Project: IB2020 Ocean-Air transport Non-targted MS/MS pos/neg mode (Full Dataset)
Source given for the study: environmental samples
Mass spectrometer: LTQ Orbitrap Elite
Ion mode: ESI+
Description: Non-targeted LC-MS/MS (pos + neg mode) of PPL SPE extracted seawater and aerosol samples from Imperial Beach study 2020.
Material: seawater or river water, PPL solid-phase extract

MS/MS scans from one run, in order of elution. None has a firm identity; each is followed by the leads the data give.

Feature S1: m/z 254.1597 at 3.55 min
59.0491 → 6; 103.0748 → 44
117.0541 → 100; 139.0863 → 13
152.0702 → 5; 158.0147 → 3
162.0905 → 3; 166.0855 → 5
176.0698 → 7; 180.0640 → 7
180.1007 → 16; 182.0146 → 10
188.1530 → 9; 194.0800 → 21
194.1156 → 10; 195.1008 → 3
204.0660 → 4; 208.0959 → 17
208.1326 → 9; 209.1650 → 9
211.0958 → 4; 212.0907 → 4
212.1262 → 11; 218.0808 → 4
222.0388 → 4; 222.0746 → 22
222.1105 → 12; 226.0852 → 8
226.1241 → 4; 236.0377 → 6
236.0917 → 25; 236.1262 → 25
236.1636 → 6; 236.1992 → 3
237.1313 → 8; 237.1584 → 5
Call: C10H24NO6+; most likely C10H20O6 as [M+NH4]+. No structure assigned.

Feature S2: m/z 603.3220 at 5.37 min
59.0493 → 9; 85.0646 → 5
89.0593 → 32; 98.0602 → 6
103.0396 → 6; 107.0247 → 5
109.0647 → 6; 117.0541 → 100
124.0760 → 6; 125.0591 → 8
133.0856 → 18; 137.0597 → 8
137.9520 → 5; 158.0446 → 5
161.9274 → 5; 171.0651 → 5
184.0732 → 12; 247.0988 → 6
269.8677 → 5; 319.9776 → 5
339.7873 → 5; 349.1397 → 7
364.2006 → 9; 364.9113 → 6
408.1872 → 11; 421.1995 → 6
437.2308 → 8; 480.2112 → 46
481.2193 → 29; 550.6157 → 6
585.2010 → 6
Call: [M+H]+ of C26H50O15; best candidate, uncertain: O=C(O)CCOCCOCCOCCOCCOCCOCCOCCOCCOCCOCCOCCC(=O)O. A better scan would help confirm this. Estimated probability 0.50.
Ranked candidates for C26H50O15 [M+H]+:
50% O=C(O)CCOCCOCCOCCOCCOCCOCCOCCOCCOCCOCCOCCC(=O)O
50% not listed

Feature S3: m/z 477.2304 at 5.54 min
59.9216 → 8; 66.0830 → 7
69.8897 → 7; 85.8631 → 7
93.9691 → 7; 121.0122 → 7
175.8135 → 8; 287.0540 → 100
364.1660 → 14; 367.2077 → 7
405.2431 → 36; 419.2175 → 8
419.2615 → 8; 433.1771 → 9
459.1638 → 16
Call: Composition C20H38NaO11+; not identified further. Another ion of the same compound would help confirm this.

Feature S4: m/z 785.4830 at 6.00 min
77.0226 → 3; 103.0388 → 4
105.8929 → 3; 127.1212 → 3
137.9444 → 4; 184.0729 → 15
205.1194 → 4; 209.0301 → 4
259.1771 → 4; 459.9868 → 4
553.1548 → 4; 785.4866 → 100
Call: Fragments with one fitting formula: 103.0388 C4H7O3+, 77.0226 C2H5O3+.

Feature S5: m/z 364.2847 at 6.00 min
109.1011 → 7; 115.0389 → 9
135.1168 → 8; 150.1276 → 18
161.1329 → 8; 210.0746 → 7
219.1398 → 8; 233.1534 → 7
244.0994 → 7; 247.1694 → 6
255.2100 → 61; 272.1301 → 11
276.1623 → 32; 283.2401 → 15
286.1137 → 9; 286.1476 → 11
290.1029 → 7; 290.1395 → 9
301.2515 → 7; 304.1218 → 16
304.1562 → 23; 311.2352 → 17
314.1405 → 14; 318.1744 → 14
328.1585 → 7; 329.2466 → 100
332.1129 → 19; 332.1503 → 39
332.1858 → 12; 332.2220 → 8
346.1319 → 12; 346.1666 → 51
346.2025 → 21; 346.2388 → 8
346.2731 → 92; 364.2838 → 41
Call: Neutral losses: H2O to 346.2731, H2O + NH3 to 329.2466. Composition C22H38NO3+; not identified further. Likely class: Steroids and steroid derivatives. A better scan would help confirm this. Estimated probability 0.98.

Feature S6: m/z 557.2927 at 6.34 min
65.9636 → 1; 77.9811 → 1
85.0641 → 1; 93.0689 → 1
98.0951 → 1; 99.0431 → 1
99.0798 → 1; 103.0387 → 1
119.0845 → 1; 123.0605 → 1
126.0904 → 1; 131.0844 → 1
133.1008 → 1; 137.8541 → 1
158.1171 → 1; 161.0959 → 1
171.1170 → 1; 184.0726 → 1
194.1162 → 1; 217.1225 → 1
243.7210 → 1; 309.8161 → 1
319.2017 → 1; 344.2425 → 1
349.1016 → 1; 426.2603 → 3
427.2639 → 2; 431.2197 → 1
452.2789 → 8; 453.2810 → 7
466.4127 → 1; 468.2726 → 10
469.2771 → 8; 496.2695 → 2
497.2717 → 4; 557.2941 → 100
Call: Composition C26H46NaO11+; not identified further. Another ion of the same compound would help confirm this. Estimated probability 0.95.

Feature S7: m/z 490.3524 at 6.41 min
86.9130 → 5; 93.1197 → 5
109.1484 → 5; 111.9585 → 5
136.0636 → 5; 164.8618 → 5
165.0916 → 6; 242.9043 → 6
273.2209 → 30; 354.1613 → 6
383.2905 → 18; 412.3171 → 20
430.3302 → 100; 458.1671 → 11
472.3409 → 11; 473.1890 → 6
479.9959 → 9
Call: Neutral losses: H2O to 472.3409, C2H4O2 to 430.3302. Ion formula probably C29H48NO5+. A better scan would help confirm this. Estimated probability 0.90.
Ranked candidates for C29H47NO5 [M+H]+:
12% CC(=O)OC1CC2C3CCC4C(=O)C(O)CCC4(C)C3CCC2(C)C1C(C)C1NCC(C)CC1O
88% not listed

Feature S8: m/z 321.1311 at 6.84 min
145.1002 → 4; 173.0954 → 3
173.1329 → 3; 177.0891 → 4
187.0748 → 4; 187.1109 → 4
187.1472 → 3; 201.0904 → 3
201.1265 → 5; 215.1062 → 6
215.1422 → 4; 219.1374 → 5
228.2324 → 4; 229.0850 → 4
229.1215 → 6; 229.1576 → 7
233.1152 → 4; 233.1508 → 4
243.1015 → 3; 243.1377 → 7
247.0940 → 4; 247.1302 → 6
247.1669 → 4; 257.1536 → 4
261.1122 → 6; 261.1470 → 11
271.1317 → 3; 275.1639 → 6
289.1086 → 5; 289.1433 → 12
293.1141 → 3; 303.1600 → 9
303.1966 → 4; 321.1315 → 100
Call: Probably not a sample metabolite as such: calcium adduct ion, CaC15H25N2OS+. Estimated probability 0.53.
